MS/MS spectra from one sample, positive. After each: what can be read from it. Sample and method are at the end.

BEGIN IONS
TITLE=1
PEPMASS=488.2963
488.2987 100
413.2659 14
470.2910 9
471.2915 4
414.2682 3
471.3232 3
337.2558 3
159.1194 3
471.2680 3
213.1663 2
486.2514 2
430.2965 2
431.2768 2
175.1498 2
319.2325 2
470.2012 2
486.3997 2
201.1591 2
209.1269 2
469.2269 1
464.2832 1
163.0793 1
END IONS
Tentatively glycocholic acid, CC(CCC(=O)NCC(=O)O)C1CCC2C3C(O)CC4CC(O)CCC4(C)C3CC(O)C12C or a related isomer (C26H43NO6, [M+Na]+). Class: Steroids and steroid derivatives. Elutes at 4.7 min.
Peaks: 488.2987 precursor | 471.2680 C26H40NaO6+ (NH3 lost) | 470.2910 C26H41NNaO5+ (H2O lost) | 413.2659 C24H38NaO4+ (C2H5NO2 lost) | 337.2558 C17H37O6+ (C9H6NNa lost)
Ranked candidates for C26H43NO6 [M+Na]+: glycocholic acid, CC(CCC(=O)NCC(=O)O)C1CCC2C3C(O)CC4CC(O)CCC4(C)C3CC(O)C12C 7% | CNC(=O)OC1CCC2(C)C(C1)CC(O)C1C2CC(O)C2(C)C(C(C)CCC(=O)O)CCC12 5% | CC(CCC(=O)NCC(=O)O)C1CCC2C3CC(O)C4CC(O)CCC4(C)C3CC(O)C12C 4% | none of these 84%

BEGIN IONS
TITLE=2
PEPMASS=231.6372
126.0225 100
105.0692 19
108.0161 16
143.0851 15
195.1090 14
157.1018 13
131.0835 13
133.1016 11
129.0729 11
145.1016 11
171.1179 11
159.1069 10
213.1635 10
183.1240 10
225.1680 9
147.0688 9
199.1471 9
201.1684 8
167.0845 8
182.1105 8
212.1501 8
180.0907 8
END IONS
Not annotated. Elutes at 4.0 min.

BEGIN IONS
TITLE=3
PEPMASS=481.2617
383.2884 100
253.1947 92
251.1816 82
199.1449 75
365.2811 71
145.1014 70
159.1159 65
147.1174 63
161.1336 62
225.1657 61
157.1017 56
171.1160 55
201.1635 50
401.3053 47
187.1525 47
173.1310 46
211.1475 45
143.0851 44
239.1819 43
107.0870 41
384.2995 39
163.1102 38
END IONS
Best ion formula, uncertain: C26H41O6S+. This ion alone may not settle the call. Elutes at 3.7 min.
Peaks: 401.3053 C26H41O3+ (SO3 lost) | 253.1947 C19H25+ | 239.1819 C15H27S+ | 211.1475 C16H19+ | 201.1635 C15H21+ | 187.1525 C11H23S+ | 173.1310 C13H17+ | 171.1160 C13H15+ | 163.1102 C11H15O+ | 161.1336 C12H17+ | 159.1159 C12H15+ | 157.1017 C12H13+ | 147.1174 C11H15+ | 145.1014 C11H13+ | 143.0851 C11H11+ | 107.0870 C8H11+

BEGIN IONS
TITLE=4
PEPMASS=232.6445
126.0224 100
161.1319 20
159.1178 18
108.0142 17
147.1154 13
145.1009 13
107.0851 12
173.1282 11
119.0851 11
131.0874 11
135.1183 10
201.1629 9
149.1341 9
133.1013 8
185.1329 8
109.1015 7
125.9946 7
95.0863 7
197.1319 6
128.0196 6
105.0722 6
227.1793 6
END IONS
Not annotated. Elutes at 4.4 min.

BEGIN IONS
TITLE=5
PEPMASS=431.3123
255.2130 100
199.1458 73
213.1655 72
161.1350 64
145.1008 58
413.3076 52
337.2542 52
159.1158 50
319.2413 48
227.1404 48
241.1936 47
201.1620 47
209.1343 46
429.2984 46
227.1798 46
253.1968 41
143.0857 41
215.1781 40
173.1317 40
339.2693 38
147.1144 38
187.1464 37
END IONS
Best ion formula, uncertain: C27H43O4+. Elutes at 4.8 min.
Peaks: 413.3076 C27H41O3+ (H2O lost) | 339.2693 C24H35O+ (C3H8O3 lost) | 337.2542 C24H33O+ (C3H10O3 lost) | 319.2413 C24H31+ (C3H12O4 lost) | 255.2130 C19H27+ (C8H16O4 lost) | 253.1968 C19H25+ (C8H18O4 lost) | 241.1936 C18H25+ (C9H18O4 lost) | 227.1798 C17H23+ | 215.1781 C16H23+ | 213.1655 C16H21+ | 209.1343 C16H17+ | 201.1620 C15H21+ | 187.1464 C14H19+ | 173.1317 C13H17+ | 159.1158 C12H15+ | 145.1008 C11H13+ | 143.0857 C11H11+

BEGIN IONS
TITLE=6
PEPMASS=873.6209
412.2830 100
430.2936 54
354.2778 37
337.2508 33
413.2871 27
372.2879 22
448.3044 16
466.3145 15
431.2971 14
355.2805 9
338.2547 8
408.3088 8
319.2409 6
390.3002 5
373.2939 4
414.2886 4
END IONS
C50H85N2O10+; most likely C50H81NO10 as [M+NH4]+. No structure assigned. Elutes at 4.6 min.
Peaks: 448.3044 C26H42NO5+ | 430.2936 C26H40NO4+ | 412.2830 C26H38NO3+ | 408.3088 C24H42NO4+ | 390.3002 C24H40NO3+ | 372.2879 C24H38NO2+ | 354.2778 C24H36NO+
Ranked candidates: CC(CCC(=O)NCC(=O)OC1CCC2(C)C(C1)CC(O)C1C2CC(O)C2(C)C(C(C)CCC(=O)O)CCC12)C1CCC2C3C(O)CC4CC(O)CCC4(C)C3CC(O)C12C as [M+NH4]+ 20% | CC(CCC(=O)NC(O)C(O)NC(=O)CCC(C)C1CCC2C3C(O)CC4CC(O)CCC4(C)C3CC(O)C12C)C1CCC2C3C(O)CC4CC(O)CCC4(C)C3CC(O)C12C as [M+H]+ (in silico) 6% | CC(CCC(=O)OC1CCC2(C)C(C1)CC(O)C1C2CC(O)C2(C)C(C(C)CCC(=O)NCC(=O)O)CCC12)C1CCC2C3C(O)CC4CC(O)CCC4(C)C3CC(O)C12C as [M+NH4]+ 5% | none of these 69%

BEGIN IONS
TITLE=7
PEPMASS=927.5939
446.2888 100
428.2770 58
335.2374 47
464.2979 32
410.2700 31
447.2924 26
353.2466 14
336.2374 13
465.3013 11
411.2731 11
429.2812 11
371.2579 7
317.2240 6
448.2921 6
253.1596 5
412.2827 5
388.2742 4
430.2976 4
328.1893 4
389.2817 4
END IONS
Best ion formula, uncertain: C52H83N2O12+. Class: Steroids and steroid derivatives. Elutes at 4.3 min.
Peaks: 446.2888 C26H40NO5+ | 428.2770 C26H38NO4+ | 412.2827 C26H38NO3+ | 410.2700 C26H36NO3+ | 371.2579 C24H35O3+ | 336.2374 C16H34NO6+ | 335.2374 C24H31O+ | 328.1893 C20H26NO3+ | 253.1596 C18H21O+

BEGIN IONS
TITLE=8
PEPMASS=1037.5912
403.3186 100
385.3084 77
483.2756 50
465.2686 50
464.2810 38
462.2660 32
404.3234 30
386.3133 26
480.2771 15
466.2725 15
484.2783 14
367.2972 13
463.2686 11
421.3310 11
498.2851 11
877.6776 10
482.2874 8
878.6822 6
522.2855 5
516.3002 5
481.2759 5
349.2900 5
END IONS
Best ion formula, uncertain: C52H93O16S2+. This scan alone may not settle the call. Elutes at 4.3 min.
Peaks: 403.3186 C26H43O3+ | 385.3084 C26H41O2+ | 367.2972 C26H39O+
Ranked candidates for C26H46O8S [2M+H]+: CC(CCC(CCO)OS(=O)(=O)O)C1CCC2C3C(O)CC4CC(O)CCC4(C)C3CC(O)C12C 30% | none of these 70%

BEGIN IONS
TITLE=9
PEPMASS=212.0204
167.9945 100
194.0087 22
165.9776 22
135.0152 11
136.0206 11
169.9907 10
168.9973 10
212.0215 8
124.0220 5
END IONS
Likely 2-(1,3-benzothiazol-2-ylsulfanyl)ethanol, OCCSc1nc2ccccc2s1 (C9H9NOS2, [M+H]+). Class: Benzothiazoles. Elutes at 4.1 min.
Peaks: 212.0215 precursor | 194.0087 C9H8NS2+ (H2O lost) | 167.9945 C7H6NS2+ (C2H4O lost) | 165.9776 C7H4NS2+ (C2H6O lost) | 136.0206 C7H6NS+ (piece *c1nc2ccccc2s1) | 124.0220 C6H6NS+ (C3H4OS lost)
Ranked candidates for C9H9NOS2 [M+H]+: 2-(1,3-benzothiazol-2-ylsulfanyl)ethanol, OCCSc1nc2ccccc2s1 73% | 1-(1,3-benzothiazol-2-ylsulfanyl)ethanol, CC(O)Sc1nc2ccccc2s1 3% | 2-(2,1-benzothiazol-3-ylsulfanyl)ethanol, OCCSc1snc2ccccc12 3% | none of these 21%

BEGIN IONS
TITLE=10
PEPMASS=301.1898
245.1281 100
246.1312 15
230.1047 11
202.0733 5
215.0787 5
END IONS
C18H25N2O2+; most likely C18H24N2O2 as [M+H]+. No structure assigned. Elutes at 4.7 min.
Peaks: 245.1281 C14H17N2O2+ (C4H8 lost)

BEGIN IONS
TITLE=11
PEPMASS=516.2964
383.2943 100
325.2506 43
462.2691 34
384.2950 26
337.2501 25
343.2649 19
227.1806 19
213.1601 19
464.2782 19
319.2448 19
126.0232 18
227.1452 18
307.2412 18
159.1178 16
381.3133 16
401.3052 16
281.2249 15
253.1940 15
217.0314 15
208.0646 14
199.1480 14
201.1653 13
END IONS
Tentatively Taurocholic acid, CC(CCC(=O)NCCS(=O)(=O)O)C1CCC2C3C(O)CC4CC(O)CCC4(C)C3CC(O)C12C or a related isomer (C26H45NO7S, [M+H]+). Class: Steroids and steroid derivatives. Elutes at 4.8 min.
Peaks: 462.2691 C26H40NO4S+ (3 H2O lost) | 401.3052 C23H45O3S+ (C3HNO4 lost) | 383.2943 C23H43O2S+ (C3H3NO5 lost) | 337.2501 C24H33O+ (C2H13NO6S lost) | 325.2506 C23H33O+ (C3H13NO6S lost) | 307.2412 C23H31+ | 281.2249 C21H29+ | 253.1940 C19H25+ | 217.0314 C12H9O2S+ | 208.0646 C7H14NO4S+ | 199.1480 C15H19+ | 159.1178 C12H15+ | 126.0232 C2H8NO3S+

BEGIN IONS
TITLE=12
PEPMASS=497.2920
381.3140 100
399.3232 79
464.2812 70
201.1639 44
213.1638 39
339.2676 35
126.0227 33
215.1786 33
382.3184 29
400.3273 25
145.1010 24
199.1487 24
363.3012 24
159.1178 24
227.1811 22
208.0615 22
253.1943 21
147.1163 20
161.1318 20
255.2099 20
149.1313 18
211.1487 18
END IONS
The ion is C27H45O6S+. Class: Steroids and steroid derivatives. Elutes at 4.8 min.
Peaks: 399.3232 C27H43O2+ (H2O4S lost) | 339.2676 C24H35O+ (C3H10O5S lost) | 255.2099 C19H27+ | 253.1943 C19H25+ | 215.1786 C16H23+ | 213.1638 C16H21+ | 211.1487 C16H19+ | 201.1639 C15H21+ | 199.1487 C15H19+ | 161.1318 C12H17+ | 159.1178 C12H15+ | 149.1313 C11H17+ | 147.1163 C11H15+ | 145.1010 C11H13+

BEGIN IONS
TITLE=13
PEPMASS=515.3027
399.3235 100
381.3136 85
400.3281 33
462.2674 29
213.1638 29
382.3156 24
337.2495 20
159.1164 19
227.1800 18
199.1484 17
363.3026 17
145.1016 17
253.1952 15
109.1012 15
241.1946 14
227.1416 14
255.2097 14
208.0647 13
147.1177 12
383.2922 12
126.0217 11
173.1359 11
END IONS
The ion is C27H47O7S+. Some main peaks are unassigned, so the spectrum may be mixed. Elutes at 4.8 min.

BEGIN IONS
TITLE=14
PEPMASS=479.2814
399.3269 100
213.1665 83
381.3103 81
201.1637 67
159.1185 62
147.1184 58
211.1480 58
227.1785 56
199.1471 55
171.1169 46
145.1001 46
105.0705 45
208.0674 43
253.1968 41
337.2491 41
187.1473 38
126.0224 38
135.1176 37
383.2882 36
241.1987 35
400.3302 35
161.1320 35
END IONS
C27H43O5S+; most likely C27H46O7S as [M+H-2H2O]+. No structure assigned. Class: Steroids and steroid derivatives. Elutes at 4.9 min.
Peaks: 399.3269 C27H43O2+ (SO3 lost) | 337.2491 C24H33O+ (C3H10O4S lost) | 241.1987 C15H29S+ | 227.1785 C17H23+ | 213.1665 C13H25S+ | 211.1480 C16H19+ | 201.1637 C15H21+ | 199.1471 C15H19+ | 187.1473 C14H19+ | 171.1169 C13H15+ | 161.1320 C12H17+ | 159.1185 C9H19S+ | 145.1001 C11H13+ | 135.1176 C10H15+ | 105.0705 C8H9+

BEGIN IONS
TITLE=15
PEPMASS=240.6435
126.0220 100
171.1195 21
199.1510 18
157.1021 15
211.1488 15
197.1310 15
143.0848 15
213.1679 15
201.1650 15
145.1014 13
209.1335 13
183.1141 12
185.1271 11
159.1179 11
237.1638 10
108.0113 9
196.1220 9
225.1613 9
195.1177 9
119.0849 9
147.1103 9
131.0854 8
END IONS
No annotation. Elutes at 4.0 min.

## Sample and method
Source given for the study: animalia
Instrument: maXis
Preparation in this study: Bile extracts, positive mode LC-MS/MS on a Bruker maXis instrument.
Material: bile
Method: positive mode LC-MS/MS, maXis
Project: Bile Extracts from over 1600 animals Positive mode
Keywords: Bile Acids, Animals, Bile Salts
